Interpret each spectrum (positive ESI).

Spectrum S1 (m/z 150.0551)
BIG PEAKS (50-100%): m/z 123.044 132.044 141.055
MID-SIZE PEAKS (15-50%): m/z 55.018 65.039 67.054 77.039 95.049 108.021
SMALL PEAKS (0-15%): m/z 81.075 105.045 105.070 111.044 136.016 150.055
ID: Likely formula C8H7NO2 ([M+H]+, ion C8H8NO2+). Estimated probability 0.76. Retention time: 274 s. CE 35.
Annotated peaks: 55.018 = C3H3O+ (loss of C5H5NO) | 65.039 = C5H5+ (loss of C3H3NO2) | 67.054 = C5H7+ (loss of C3HNO2) | 77.039 = C6H5+ (loss of C2H3NO2) | 95.049 = C6H7O+ (loss of C2HNO) | 108.021 = C6H4O2+• | 111.044 = C6H7O2+ (loss of C2HN) | 123.044 = C7H7O2+ (loss of HCN) | 132.044 = C8H6NO+ (loss of H2O) | 150.055 = precursor

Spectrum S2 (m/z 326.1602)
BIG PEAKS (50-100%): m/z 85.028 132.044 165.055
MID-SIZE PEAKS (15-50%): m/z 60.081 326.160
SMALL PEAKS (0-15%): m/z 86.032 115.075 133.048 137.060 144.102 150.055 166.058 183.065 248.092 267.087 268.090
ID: Likely formula C16H23NO6 ([M+H]+, ion C16H24NO6+). Estimated probability 0.73. Retention time: 275 s. CE 35.
Annotated peaks: 60.081 = C3H10N+ | 85.028 = C4H5O2+ | 115.075 = C6H11O2+ | 132.044 = C8H6NO+ | 144.102 = C7H14NO2+ | 165.055 = C9H9O3+ | 183.065 = C9H11O4+ | 248.092 = C13H14NO4+ (loss of C3H10O2) | 267.087 = C13H15O6+ (loss of C3H9N) | 326.160 = precursor
Chance of each structure for C16H23NO6 [M+H]+: C[N+](C)(C)CC(CC(=O)[O-])OC(=O)CCc1cc(O)cc(O)c1 (in silico) (13%) | other (87%)

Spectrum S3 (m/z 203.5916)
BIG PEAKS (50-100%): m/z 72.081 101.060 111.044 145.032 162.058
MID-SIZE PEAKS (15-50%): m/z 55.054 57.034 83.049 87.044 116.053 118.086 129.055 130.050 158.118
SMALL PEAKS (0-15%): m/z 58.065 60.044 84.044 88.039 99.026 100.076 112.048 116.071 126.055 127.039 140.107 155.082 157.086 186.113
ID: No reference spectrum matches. No confident formula. Retention time: 275 s. CE 35.

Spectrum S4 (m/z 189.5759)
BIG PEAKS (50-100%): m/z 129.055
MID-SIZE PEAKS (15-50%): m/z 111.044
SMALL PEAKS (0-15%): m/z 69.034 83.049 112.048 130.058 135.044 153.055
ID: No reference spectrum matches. No confident formula. Retention time: 277 s. CE 35.

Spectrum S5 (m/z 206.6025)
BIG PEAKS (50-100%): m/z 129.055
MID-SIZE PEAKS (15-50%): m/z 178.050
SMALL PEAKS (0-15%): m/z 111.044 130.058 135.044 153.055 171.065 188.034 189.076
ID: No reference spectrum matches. No confident formula. Retention time: 277 s. CE 35.

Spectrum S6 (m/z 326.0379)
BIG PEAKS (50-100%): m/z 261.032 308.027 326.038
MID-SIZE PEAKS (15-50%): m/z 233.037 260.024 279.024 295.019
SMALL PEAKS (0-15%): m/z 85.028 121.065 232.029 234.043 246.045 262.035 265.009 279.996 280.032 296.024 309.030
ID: [M+H]+ of C11H11N5O3S2, probably Urothion, CSc1c(C(O)CO)sc2nc3nc(N)[nH]c(=O)c3nc12. Class: Pteridines and derivatives. Estimated probability 0.77. Retention time: 284 s. CE 35.
Annotated peaks: 85.028 = C4H5O2+ | 232.029 = C9H6N5OS+ (loss of C2H6O2S) | 233.037 = C9H7N5OS+• | 246.045 = C10H8N5OS+ (loss of CH4O2S) | 260.024 = C10H6N5O2S+ (loss of CH6OS) | 261.032 = C10H7N5O2S+• | 279.024 = C10H9N5OS2+• | 279.996 = C9H6N5O2S2+ (loss of C2H6O) | 280.032 = C10H10N5OS2+ (loss of CH2O2) | 295.019 = C10H9N5O2S2+• | 308.027 = C11H10N5O2S2+ (loss of H2O) | 326.038 = precursor
Chance of each structure for C11H11N5O3S2 [M+H]+: Urothion, CSc1c(C(O)CO)sc2nc3nc(N)[nH]c(=O)c3nc12 (77%) | other (23%)

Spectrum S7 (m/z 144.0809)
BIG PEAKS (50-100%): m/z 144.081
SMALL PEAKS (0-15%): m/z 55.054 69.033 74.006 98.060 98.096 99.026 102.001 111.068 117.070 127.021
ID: Best ion formula, uncertain: C10H10N+. This spectrum alone may not be enough to confirm it. Retention time: 290 s. CE 35.

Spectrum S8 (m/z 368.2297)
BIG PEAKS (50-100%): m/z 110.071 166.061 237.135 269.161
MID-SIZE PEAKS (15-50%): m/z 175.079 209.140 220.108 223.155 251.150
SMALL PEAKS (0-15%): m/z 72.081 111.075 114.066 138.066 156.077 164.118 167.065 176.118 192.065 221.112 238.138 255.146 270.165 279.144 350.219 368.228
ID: Tentatively CC(C)CC(NC(=O)C(Cc1cnc[nH]1)NC(=O)C(N)C(C)C)C(=O)O or a related isomer (C17H29N5O4, [M+H]+). Class: Polypeptides. Estimated probability 0.52. Retention time: 291 s. CE 35.
Annotated peaks: 72.081 = C4H10N+ | 110.071 = C5H8N3+ | 138.066 = C6H8N3O+ | 156.077 = C6H10N3O2+ | 164.118 = C9H14N3+ | 166.061 = C7H8N3O2+ | 209.140 = C10H17N4O+ | 220.108 = C11H14N3O2+ | 223.155 = C11H19N4O+ | 237.135 = C11H17N4O2+ | 251.150 = C12H19N4O2+ | 255.146 = C11H19N4O3+ | 269.161 = C12H21N4O3+ (loss of C5H9NO) | 368.228 = precursor
Chance of each structure for C17H29N5O4 [M+H]+: CCC(C)C(NC(=O)C(Cc1cnc[nH]1)NC(=O)C(N)C(C)C)C(=O)O (12%) | CC(C)CC(NC(=O)C(Cc1cnc[nH]1)NC(=O)C(N)C(C)C)C(=O)O (12%) | other (76%)

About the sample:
MS platform: Thermo Orbitrap Exploris 480
Run type: pooled QC
Sample: chromatography: Reversed phase; ACQUITY UPLC HSS C18 (100 x 2.1mm,1.8um); material: Urine
Dataset: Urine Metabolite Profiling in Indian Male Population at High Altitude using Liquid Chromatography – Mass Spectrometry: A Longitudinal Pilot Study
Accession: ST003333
